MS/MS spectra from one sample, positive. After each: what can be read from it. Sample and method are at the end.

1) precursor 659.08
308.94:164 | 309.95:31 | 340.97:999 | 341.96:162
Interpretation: Likely inorganic or metal-containing ion. Confidence 0.65. Elutes at 6.5 min.

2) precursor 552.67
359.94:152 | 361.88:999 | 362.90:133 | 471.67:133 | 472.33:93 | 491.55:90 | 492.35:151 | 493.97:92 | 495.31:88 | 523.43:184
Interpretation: Likely inorganic or metal-containing ion. Confidence 0.65. Elutes at 18.4 min.

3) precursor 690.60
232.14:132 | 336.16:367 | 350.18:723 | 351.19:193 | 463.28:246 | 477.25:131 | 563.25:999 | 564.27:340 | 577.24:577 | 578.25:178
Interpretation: Tentative composition C43H80NO5+. Elutes at 13.9 min.

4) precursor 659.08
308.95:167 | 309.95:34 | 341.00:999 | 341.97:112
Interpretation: Likely inorganic or metal-containing ion. This scan alone may not settle the call. Confidence 0.65. Elutes at 6.6 min.

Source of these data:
Sample origin: Fungi
Instrument: amaZon X
Preparation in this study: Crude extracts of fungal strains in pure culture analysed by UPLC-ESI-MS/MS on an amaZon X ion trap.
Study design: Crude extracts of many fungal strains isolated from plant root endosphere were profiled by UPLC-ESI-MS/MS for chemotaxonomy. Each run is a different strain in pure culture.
Run details: setting: root endosphere isolate; material: crude extract of pure fungal culture; method: UPLC-ESI-MS/MS, amaZon X
Title: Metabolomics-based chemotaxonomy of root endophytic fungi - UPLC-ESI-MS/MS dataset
